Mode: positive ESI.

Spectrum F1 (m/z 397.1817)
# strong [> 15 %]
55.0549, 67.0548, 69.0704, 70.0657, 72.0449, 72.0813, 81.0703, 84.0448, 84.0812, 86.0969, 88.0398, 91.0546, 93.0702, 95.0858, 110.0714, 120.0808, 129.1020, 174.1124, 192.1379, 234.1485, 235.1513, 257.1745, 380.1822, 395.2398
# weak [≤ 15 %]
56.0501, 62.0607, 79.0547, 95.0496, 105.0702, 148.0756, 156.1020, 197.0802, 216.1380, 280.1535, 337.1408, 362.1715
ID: Small ions: 120.0808 C8H10N+, 110.0714 C5H8N3+, 105.0702 C8H9+, 95.0858 C7H11+, 95.0496 C6H7O+, 93.0702 C7H9+, 91.0546 C7H7+, 88.0398 C3H6NO2+, 86.0969 C5H12N+, 84.0812 C5H10N+, 84.0448 C4H6NO+, 81.0703 C6H9+, 79.0547 C6H7+, 72.0813 C4H10N+, 72.0449 C3H6NO+, 70.0657 C4H8N+, 69.0704 C5H9+, 67.0548 C5H7+, 62.0607 C2H8NO+, 56.0501 C3H6N+, 55.0549 C4H7+. Formula candidates: C15H29N2O10+, score 0.45. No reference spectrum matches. Retention time: 2.4 min.

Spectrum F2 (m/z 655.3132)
# strong [> 15 %]
70.0657 [C4H8N+], 86.0969 [C5H12N+], 120.0809 [C8H10N+], 177.1021 [C10H13N2O+], 205.0970 [C11H13N2O2+], 262.1181, 347.2072
# weak [≤ 15 %]
72.0813 [C4H10N+], 84.0448 [C4H6NO+], 84.0812 [C5H10N+], 110.0715, 121.0842, 129.1023 [C6H13N2O+], 143.1178 [C7H15N2O+], 178.1057, 245.1643, 281.1125, 375.2024, 494.2762, 522.2707
ID: [M+H]+ of C32H42N6O9; a weak lead is CC(C)CC(NC(=O)CNC(=O)C(Cc1ccccc1)NC(=O)CN)C(=O)NC(Cc1ccccc1)C(=O)NC(CC(=O)O)C(=O)O or something close to it. Likely class: Polypeptides. Confidence 0.52. Retention time: 2.4 min.
Structure candidates for C32H42N6O9 [M+H]+, most likely first: CC(C)CC(NC(=O)CNC(=O)C(Cc1ccccc1)NC(=O)CN)C(=O)NC(Cc1ccccc1)C(=O)NC(CC(=O)O)C(=O)O, p=0.35 | CCC(C)C(NC(=O)CNC(=O)C(Cc1ccccc1)NC(=O)CN)C(=O)NC(Cc1ccccc1)C(=O)NC(CC(=O)O)C(=O)O (in silico), p=0.03 | something else, p=0.62

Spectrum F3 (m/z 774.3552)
# strong [> 15 %]
70.0657 [C4H8N+], 84.0812 [C5H10N+], 86.0968 [C5H12N+], 88.0397 [C3H6NO2+], 130.0499 [C5H8NO3+], 158.0446 [C6H8NO4+], 231.0608 [C8H11N2O6+], 388.0980, 501.1824
# weak [≤ 15 %]
56.0502 [C3H6N+], 60.0451, 69.0705 [C5H9+], 70.0293 [C3H4NO+], 72.0813 [C4H10N+], 84.0448 [C4H6NO+], 87.1001, 102.0552 [C4H8NO2+], 110.0715 [C5H8N3+], 115.0866 [C5H11N2O+], 120.0808 [C8H10N+], 129.1022 [C6H13N2O+], 136.0757, 150.0185, 185.0555 [C7H9N2O4+], 201.1230 [C9H17N2O3+], 203.0660 [C7H11N2O5+], 273.0711, 473.1877, 502.1855, 572.2191, 573.2216
ID: Tentative composition C32H52N7O15+. A better scan would help confirm this. Confidence 0.73. Retention time: 2.4 min.

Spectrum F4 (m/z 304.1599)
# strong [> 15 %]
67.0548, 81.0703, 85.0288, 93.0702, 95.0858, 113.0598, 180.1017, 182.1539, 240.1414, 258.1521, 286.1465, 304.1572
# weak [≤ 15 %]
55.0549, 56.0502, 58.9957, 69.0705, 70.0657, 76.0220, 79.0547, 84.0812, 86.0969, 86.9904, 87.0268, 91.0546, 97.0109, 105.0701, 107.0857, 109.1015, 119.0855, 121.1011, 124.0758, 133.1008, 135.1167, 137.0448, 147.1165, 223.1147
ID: Small ions: 109.1015 C8H13+, 95.0858 C7H11+, 93.0702 C7H9+, 91.0546 C7H7+, 86.0969 C5H12N+, 85.0288 C4H5O2+, 84.0812 C5H10N+, 81.0703 C6H9+, 79.0547 C6H7+, 70.0657 C4H8N+, 69.0705 C5H9+, 67.0548 C5H7+, 56.0502 C3H6N+, 55.0549 C4H7+. No formula scored well. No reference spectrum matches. Retention time: 2.4 min.

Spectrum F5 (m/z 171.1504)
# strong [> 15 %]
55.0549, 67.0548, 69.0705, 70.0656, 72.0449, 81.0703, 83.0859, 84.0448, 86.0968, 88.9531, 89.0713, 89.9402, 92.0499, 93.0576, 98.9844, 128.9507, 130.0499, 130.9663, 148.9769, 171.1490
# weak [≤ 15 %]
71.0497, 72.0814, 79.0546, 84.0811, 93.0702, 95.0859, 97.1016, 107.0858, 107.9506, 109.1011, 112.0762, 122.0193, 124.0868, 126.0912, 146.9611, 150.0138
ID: Small ions: 112.0762 C6H10NO+, 109.1011 C8H13+, 97.1016 C7H13+, 95.0859 C7H11+, 89.0713 C3H9N2O+, 86.0968 C5H12N+, 84.0811 C5H10N+, 84.0448 C4H6NO+, 83.0859 C6H11+, 81.0703 C6H9+, 72.0814 C4H10N+, 72.0449 C3H6NO+, 71.0497 C4H7O+, 70.0656 C4H8N+, 69.0705 C5H9+, 67.0548 C5H7+, 55.0549 C4H7+. No formula scored well. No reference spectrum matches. Retention time: 2.4 min.

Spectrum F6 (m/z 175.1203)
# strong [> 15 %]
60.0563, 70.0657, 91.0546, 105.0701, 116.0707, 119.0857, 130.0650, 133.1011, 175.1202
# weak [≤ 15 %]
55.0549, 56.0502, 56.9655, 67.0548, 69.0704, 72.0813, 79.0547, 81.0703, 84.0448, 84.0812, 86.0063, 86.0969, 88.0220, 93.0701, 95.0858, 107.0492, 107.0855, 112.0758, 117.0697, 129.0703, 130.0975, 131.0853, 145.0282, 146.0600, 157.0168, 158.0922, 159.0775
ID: Small ions: 158.0922 C6H12N3O2+, 130.0975 C5H12N3O+, 116.0707 C5H10NO2+, 107.0855 C8H11+, 95.0858 C7H11+, 93.0701 C7H9+, 86.0969 C5H12N+, 84.0812 C5H10N+, 81.0703 C6H9+, 79.0547 C6H7+, 72.0813 C4H10N+, 70.0657 C4H8N+, 69.0704 C5H9+, 67.0548 C5H7+, 56.0502 C3H6N+. No formula scored well. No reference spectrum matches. Retention time: 2.4 min.

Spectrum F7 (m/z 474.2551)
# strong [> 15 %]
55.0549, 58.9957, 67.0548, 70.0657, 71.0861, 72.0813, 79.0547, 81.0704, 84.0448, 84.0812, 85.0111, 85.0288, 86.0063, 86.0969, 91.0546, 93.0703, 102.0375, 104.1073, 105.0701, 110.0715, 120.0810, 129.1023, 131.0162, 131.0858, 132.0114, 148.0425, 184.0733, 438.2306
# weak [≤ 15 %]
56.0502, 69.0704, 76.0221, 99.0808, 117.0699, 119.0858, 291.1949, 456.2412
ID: Small ions: 131.0858 C10H11+, 120.0810 C8H10N+, 119.0858 C9H11+, 117.0699 C9H9+, 110.0715 C5H8N3+, 105.0701 C8H9+, 104.1073 C5H14NO+, 99.0808 C6H11O+, 93.0703 C7H9+, 91.0546 C7H7+, 86.0969 C5H12N+, 85.0288 C4H5O2+, 84.0812 C5H10N+, 84.0448 C4H6NO+, 81.0704 C6H9+, 79.0547 C6H7+, 72.0813 C4H10N+, 71.0861 C5H11+, 70.0657 C4H8N+, 69.0704 C5H9+, 67.0548 C5H7+, 56.0502 C3H6N+, 55.0549 C4H7+. No formula scored well. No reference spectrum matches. Retention time: 2.5 min.

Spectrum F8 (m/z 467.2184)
# strong [> 15 %]
70.0657 [C4H8N+], 84.0812 [C5H10N+], 86.0968 [C5H12N+], 110.0715, 156.0766, 467.2144 [C24H32N2NaO6+ (precursor)]
# weak [≤ 15 %]
55.0550 [C4H7+], 56.0502 [C3H6N+], 60.0451 [C2H6NO+], 60.0814 [C3H10N+], 61.0111, 67.0548 [C5H7+], 69.0704 [C5H9+], 72.0813 [C4H10N+], 74.0605, 79.0547 [C6H7+], 81.0704 [C6H9+], 83.0609 [C4H7N2+], 84.0448 [C4H6NO+], 87.1000, 89.0602, 91.0546 [C7H7+], 93.0452 [C5H5N2+], 93.0703 [C7H9+], 95.0608 [C5H7N2+], 102.0553 [C4H8NO2+], 104.0531, 104.1072 [C5H14NO+], 105.0702 [C8H9+], 112.0873, 116.0708 [C5H10NO2+], 120.0809 [C8H10N+], 124.9999, 129.1022 [C6H13N2O+], 184.0732 [C10H11NNaO+], 344.1720
ID: Ion C24H32N2NaO6+, likely [M+Na]+ of C24H32N2O6; structure open. Another ion of the same compound would help confirm this. Confidence 0.81. Retention time: 2.4 min.

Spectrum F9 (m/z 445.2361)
# strong [> 15 %]
70.0657 [C4H8N+], 72.0813 [C4H10N+], 86.0969 [C5H12N+], 137.0596 [C8H9O2+], 250.1433 [C14H20NO3+ (loss of C10H13NO3)], 267.1699 [C14H23N2O3+ (loss of C10H10O3)], 445.2335 [C24H33N2O6+ (precursor)]
# weak [≤ 15 %]
55.0550, 56.0502, 73.0848, 84.0448 [C4H6NO+], 84.0812 [C5H10N+], 110.0715, 120.0809 [C8H10N+], 129.1023 [C6H13N2O+], 138.0630, 179.0701 [C10H11O3+], 249.1591, 251.1467, 268.1735
ID: [M+H]+ of C24H32N2O6; best candidate, uncertain: JBIR-94, COc1cc(CCC(=O)NCCCCNC(=O)CCc2ccc(O)c(OC)c2)ccc1O. Confidence 0.61. Retention time: 2.4 min.
Structure candidates for C24H32N2O6 [M+H]+, most likely first: JBIR-94, COc1cc(CCC(=O)NCCCCNC(=O)CCc2ccc(O)c(OC)c2)ccc1O, p=0.61 | COc1ccc(CCC(=O)NCCCCNC(=O)CCc2ccc(OC)c(O)c2)cc1O (in silico), p=0.03 | something else, p=0.36

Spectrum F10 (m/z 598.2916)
# strong [> 15 %]
70.0657 [C4H8N+], 84.0812 [C5H10N+], 86.0968 [C5H12N+], 120.0809 [C8H10N+], 129.1023 [C6H13N2O+], 281.1127, 318.1807
# weak [≤ 15 %]
55.0550, 56.0502 [C3H6N+], 60.0451, 71.0690, 72.0813 [C4H10N+], 84.0449 [C4H6NO+], 87.1001, 102.0553 [C4H8NO2+], 103.0543, 104.0528, 110.0715 [C5H8N3+], 116.0708, 121.0842, 136.0757, 177.1016, 205.0971 [C11H13N2O2+], 261.1597, 437.2543
ID: Tentative composition C33H41N3NaO6+. Another ion of the same compound would help confirm this. Confidence 0.77. Retention time: 2.5 min.

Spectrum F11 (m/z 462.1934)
# strong [> 15 %]
56.0502 [C3H6N+], 70.0657 [C4H8N+], 72.0813 [C4H10N+], 74.0064 [C2H4NS+], 76.0221 [C2H6NS+], 84.0448 [C4H6NO+], 84.0812 [C5H10N+], 85.0401 [C3H5N2O+], 86.0968 [C5H12N+], 95.0859 [C7H11+], 109.1014 [C8H13+], 110.0715 [C5H8N3+], 116.0166 [C4H6NOS+], 120.0809 [C8H10N+], 129.1022 [C6H13N2O+], 130.0499 [C5H8NO3+], 131.0450 [C4H7N2O3+], 150.0582 [C5H12NO2S+], 162.0218 [C5H8NO3S+], 177.0327 [C5H9N2O3S+], 179.0483, 333.1472 [C14H25N2O5S+ (loss of C5H7NO3)], 387.1578 [C17H27N2O6S+ (loss of C2H5NO2)], 462.1899 [C19H32N3O8S+ (precursor)]
# weak [≤ 15 %]
67.0549 [C5H7+], 69.0705 [C5H9+], 92.0168 [C2H6NOS+], 93.0701 [C7H9+], 102.0552 [C4H8NO2+], 104.0530 [C4H10NS+], 104.1072 [C5H14NO+], 133.0318 [C5H9O2S+], 144.0113 [C5H6NO2S+], 230.1210 [C11H20NO2S+], 231.0434 [C8H11N2O4S+], 418.2952
ID: Tentative composition C19H32N3O8S+. A better scan would help confirm this. Confidence 0.80. Retention time: 2.4 min.

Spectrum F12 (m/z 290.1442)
# strong [> 15 %]
56.0502 [C3H6N+], 58.9957 [C2H3S+], 67.0548 [C5H7+], 86.0063 [C3H4NS+], 91.0546 [C7H7+ (loss of C6H17NO4S)], 93.0702 [C7H9+ (loss of C6H15NO4S)], 97.0109 [C5H5S+ (loss of C8H19NO4)], 109.1014 [C8H13+ (loss of C5H11NO4S)], 154.1224 [C9H16NO+ (loss of C4H8O3S)], 212.1103 [C11H18NOS+ (loss of C2H6O3)], 273.1155 [C13H21O4S+ (loss of NH3)], 290.1416 [C13H24NO4S+ (precursor)]
# weak [≤ 15 %]
55.0186 [C3H3O+], 55.0550 [C4H7+], 69.0705 [C5H9+], 70.0658 [C4H8N+], 76.0221 [C2H6NS+], 79.0547 [C6H7+], 81.0704 [C6H9+], 84.0812 [C5H10N+], 86.0968 [C5H12N+], 86.9904 [C3H3OS+], 95.0859 [C7H11+ (loss of C6H13NO4S)], 105.0700 [C8H9+ (loss of C5H15NO4S)], 107.0857 [C8H11+ (loss of C5H13NO4S)], 117.0700 [C9H9+ (loss of C4H15NO4S)], 119.0855 [C9H11+ (loss of C4H13NO4S)], 132.0114 [C4H6NO2S+ (loss of C9H18O2)], 135.0806 [C9H11O+ (loss of C4H13NO3S)], 151.0575 [C9H11S+ (loss of C4H13NO4)], 158.0069, 169.0678 [C9H13OS+ (loss of C4H11NO3)], 186.1488 [C10H20NO2+ (loss of C3H4O2S)], 230.1200, 244.1360 [C12H22NO2S+ (loss of CH2O2)], 258.1148
ID: Tentative composition C13H24NO4S+. Confidence 0.64. Retention time: 2.4 min.

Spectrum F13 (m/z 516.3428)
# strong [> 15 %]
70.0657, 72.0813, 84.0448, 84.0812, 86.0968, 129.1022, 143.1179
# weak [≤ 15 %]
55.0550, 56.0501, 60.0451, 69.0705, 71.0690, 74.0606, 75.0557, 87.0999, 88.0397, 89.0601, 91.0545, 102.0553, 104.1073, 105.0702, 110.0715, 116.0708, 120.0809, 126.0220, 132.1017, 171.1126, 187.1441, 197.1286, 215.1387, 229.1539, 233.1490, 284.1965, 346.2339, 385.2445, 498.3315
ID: Formula candidates: C29H46N3O5+, score 0.54. The first would be C29H45N3O5 as [M+H]+. Under C29H46N3O5+: fragments: 284.1965 C14H26N3O3+, 233.1490 C10H21N2O4+, 215.1387 C10H19N2O3+, 187.1441 C9H19N2O2+, 171.1126 C8H15N2O2+, 143.1179 C7H15N2O+, 132.1017 C6H14NO2+, 129.1022 C6H13N2O+, 120.0809 C8H10N+, 110.0715 C5H8N3+, 104.1073 C5H14NO+, 102.0553 C4H8NO2+, 88.0397 C3H6NO2+, 86.0968 C5H12N+, 84.0812 C5H10N+, 84.0448 C4H6NO+, 75.0557 C2H7N2O+, 74.0606 C3H8NO+, 72.0813 C4H10N+, 70.0657 C4H8N+, 69.0705 C5H9+, 60.0451 C2H6NO+, 56.0501 C3H6N+, 55.0550 C4H7+. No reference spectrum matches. Retention time: 2.4 min.

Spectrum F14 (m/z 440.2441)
# strong [> 15 %]
60.0815 [C3H10N+], 70.0657 [C4H8N+], 84.0812 [C5H10N+], 86.0968 [C5H12N+], 104.1073 [C5H14NO+], 124.9998 [C2H6O4P+], 184.0732 [C5H15NO4P+], 440.2407 [C19H39NO8P+ (precursor)]
# weak [≤ 15 %]
55.0549, 56.0502, 67.0548 [C5H7+], 69.0705 [C5H9+], 71.0735, 72.0813 [C4H10N+], 81.0704 [C6H9+], 84.0449 [C4H6NO+], 87.1002, 91.0546, 93.0703, 95.0859 [C7H11+], 105.0701 [C8H9+], 105.1106, 107.0859, 109.1013, 110.0715, 119.0856, 120.0809 [C8H10N+], 129.1023, 148.1120 [C10H14N+], 185.0771, 422.2389
ID: Tentatively the lipid PC 11:0 (C19H38NO8P, [M+H]+). Confidence 0.91. Retention time: 2.5 min.

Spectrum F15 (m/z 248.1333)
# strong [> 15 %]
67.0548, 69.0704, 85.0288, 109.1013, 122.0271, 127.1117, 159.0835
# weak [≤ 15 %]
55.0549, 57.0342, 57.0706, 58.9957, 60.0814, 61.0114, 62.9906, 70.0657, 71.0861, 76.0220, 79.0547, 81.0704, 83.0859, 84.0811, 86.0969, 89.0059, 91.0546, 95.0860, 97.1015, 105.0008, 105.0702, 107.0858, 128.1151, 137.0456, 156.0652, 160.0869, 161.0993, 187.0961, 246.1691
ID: Small ions: 109.1013 C8H13+, 97.1015 C7H13+, 85.0288 C4H5O2+, 84.0811 C5H10N+, 81.0704 C6H9+, 71.0861 C5H11+, 69.0704 C5H9+, 67.0548 C5H7+, 57.0706 C4H9+, 57.0342 C3H5O+, 55.0549 C4H7+. No formula scored well. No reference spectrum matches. Retention time: 2.4 min.

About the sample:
Organism or sample type: Mus musculus
Acquired on: Q Exactive Plus
Preparation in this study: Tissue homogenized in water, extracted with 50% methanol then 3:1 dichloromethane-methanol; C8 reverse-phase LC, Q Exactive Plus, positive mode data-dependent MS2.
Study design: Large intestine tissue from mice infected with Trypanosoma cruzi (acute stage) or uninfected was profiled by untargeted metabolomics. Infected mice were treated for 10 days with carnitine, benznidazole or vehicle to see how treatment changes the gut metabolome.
Time: 10 days of treatment
Material: large intestine tissue
Intestine segment position: B
Health: acute Chagas disease (T. cruzi infected)
Treatment: vehicle
Dataset: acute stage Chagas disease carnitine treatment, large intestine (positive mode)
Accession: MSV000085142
